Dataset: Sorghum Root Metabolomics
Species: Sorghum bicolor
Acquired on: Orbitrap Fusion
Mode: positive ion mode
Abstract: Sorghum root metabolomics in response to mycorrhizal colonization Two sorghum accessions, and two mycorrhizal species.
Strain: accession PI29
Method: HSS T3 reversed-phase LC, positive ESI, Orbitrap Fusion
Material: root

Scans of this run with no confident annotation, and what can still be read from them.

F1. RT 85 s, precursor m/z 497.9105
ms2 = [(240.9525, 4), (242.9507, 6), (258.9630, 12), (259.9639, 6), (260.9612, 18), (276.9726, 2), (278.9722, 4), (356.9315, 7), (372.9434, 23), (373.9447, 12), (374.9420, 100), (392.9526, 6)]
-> Reads as inorganic or metal-containing ion. (p = 0.80)

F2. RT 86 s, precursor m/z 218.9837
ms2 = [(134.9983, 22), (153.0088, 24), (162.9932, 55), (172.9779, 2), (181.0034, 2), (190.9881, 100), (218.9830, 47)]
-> Probably not a sample metabolite as such: calcium adduct ion, CaC8H5NO4+. (p = 0.87)

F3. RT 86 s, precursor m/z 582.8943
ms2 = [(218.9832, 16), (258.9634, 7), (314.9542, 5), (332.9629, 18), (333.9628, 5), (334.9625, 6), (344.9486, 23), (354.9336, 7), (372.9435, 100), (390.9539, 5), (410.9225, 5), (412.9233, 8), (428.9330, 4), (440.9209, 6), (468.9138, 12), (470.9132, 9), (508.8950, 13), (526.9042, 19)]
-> Reads as inorganic or metal-containing ion. (p = 0.80)

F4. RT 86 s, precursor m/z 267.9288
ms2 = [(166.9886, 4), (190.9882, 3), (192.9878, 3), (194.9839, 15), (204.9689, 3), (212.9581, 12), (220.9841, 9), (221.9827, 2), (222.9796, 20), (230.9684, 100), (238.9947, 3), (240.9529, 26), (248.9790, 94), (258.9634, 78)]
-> Reads as inorganic or metal-containing ion. (p = 0.80)

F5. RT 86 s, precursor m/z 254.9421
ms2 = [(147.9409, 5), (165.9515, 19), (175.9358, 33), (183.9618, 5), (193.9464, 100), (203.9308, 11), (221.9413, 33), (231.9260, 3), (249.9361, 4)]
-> Reads as inorganic or metal-containing ion. (p = 0.80)

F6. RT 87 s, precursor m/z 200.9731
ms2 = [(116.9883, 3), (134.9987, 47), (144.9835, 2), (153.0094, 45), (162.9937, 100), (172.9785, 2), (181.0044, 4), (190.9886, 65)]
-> Probably not a sample metabolite as such: calcium adduct ion, CaC8H3NO3+. (p = 0.88)

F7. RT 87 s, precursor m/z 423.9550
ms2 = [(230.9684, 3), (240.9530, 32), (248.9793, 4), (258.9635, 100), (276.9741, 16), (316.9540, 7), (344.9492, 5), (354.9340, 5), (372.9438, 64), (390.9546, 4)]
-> Reads as inorganic or metal-containing ion. (p = 0.80)

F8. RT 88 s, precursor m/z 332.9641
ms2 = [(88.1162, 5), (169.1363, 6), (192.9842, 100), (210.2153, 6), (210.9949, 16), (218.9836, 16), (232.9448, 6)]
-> Reads as inorganic or metal-containing ion. (p = 0.80)

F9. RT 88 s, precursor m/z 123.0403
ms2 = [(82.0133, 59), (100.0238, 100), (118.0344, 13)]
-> Probably not a sample metabolite as such: magnesium adduct ion, MgC4H7N2O+. (p = 0.86)

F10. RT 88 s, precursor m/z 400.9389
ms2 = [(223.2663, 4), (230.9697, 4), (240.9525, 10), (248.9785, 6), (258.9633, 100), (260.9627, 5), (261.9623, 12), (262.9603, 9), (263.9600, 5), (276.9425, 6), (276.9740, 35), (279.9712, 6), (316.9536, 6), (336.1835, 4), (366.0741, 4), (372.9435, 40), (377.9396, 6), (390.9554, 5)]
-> Reads as inorganic or metal-containing ion. (p = 0.80)

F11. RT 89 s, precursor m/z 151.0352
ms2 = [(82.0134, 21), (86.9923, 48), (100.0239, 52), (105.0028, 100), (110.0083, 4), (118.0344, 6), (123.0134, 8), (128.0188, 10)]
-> Probably not a sample metabolite as such: magnesium adduct ion, MgC5H7N2O2+. (p = 0.59)

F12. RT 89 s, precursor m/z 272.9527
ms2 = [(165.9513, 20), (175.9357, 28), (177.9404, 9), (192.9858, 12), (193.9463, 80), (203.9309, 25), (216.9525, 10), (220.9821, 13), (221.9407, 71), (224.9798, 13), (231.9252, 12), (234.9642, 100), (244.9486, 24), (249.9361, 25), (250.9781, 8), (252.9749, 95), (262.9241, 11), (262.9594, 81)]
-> Reads as inorganic or metal-containing ion. (p = 0.80)

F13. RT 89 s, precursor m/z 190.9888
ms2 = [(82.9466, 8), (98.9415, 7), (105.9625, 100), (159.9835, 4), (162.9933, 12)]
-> Reads as inorganic or metal-containing ion. (p = 0.80)

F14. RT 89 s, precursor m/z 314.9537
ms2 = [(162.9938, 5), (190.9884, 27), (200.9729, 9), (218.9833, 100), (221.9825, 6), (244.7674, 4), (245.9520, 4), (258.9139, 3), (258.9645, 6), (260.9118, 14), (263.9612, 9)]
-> Reads as inorganic or metal-containing ion. (p = 0.80)

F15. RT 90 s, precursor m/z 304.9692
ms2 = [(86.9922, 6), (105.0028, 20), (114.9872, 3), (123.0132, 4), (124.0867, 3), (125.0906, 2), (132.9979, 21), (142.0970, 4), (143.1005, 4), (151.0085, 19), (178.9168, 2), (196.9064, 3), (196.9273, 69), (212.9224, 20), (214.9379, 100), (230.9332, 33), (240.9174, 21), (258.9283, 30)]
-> Reads as inorganic or metal-containing ion. (p = 0.80)

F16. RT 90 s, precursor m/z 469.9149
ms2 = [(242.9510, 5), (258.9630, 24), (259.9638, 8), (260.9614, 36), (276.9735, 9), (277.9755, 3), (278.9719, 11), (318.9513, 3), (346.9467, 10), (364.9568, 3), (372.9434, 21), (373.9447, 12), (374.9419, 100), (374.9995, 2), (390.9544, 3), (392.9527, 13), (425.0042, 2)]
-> Reads as inorganic or metal-containing ion. (p = 0.80)

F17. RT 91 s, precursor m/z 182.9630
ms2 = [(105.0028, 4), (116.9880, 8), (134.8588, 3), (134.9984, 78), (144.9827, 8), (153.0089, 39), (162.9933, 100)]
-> Best ion formula, uncertain: C11ClO+. This ion alone may not settle the call. Much of the strong signal is not assigned to this ion.

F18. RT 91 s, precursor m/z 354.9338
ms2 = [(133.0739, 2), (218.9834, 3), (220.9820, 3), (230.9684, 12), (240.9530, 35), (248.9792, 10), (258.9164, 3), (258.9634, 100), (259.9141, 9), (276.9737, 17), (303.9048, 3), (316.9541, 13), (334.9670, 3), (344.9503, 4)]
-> Reads as inorganic or metal-containing ion. (p = 0.80)

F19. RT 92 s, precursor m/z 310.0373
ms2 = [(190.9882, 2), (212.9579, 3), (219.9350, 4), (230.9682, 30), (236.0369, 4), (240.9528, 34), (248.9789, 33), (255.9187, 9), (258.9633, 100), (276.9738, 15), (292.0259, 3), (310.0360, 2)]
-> Reads as inorganic or metal-containing ion. (p = 0.80)

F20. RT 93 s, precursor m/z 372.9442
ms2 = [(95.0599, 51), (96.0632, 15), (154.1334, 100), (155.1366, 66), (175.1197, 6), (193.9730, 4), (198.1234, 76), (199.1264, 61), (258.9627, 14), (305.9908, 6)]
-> Reads as inorganic or metal-containing ion. A better scan would help confirm this. (p = 0.78)

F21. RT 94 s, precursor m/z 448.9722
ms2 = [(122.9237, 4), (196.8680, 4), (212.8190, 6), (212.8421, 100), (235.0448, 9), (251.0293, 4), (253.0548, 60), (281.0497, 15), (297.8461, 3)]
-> Reads as siloxane background ion. A better scan would help confirm this. (p = 0.93)

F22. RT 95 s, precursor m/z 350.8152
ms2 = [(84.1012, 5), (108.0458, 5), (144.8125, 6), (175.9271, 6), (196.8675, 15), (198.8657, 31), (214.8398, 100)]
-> Reads as inorganic or metal-containing ion. (p = 0.80)

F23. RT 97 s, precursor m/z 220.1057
ms2 = [(121.9144, 3), (133.0366, 27, "C5H6N2NaO+"), (135.1696, 3), (138.1018, 11, "C7H12N3+"), (146.0683, 100, "C6H9N3Na+"), (161.0916, 6), (162.9497, 3)]
-> [M+Na]+ of C9H15N3O2; best candidate, uncertain: Hercynine, C[N+](C)(C)C(Cc1cnc[nH]1)C(=O)[O-]. Class: Carboxylic acids and derivatives. (p = 0.56).
Structure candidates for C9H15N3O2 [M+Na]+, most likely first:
Hercynine, C[N+](C)(C)C(Cc1cnc[nH]1)C(=O)[O-] (0.56)
other (0.44)

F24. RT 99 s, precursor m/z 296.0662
ms2 = [(86.0959, 26, "C5H12N+"), (104.1064, 100, "C5H14NO+ choline"), (236.9916, 2)]
-> Likely Glycero-3-phosphocholine, C[N+](C)(C)CCOP(=O)([O-])OCC(O)CO (C8H20NO6P, [M+K]+). Class: Glycerophospholipids. (p = 0.86).
Structure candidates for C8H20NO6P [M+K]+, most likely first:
Glycero-3-phosphocholine, C[N+](C)(C)CCOP(=O)([O-])OCC(O)CO (0.86)
other (0.14)

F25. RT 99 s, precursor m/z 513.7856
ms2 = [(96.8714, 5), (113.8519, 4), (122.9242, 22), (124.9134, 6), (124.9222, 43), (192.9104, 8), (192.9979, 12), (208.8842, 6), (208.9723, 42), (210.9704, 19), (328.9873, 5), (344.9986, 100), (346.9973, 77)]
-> Reads as inorganic or metal-containing ion. A better scan would help confirm this. (p = 0.73)
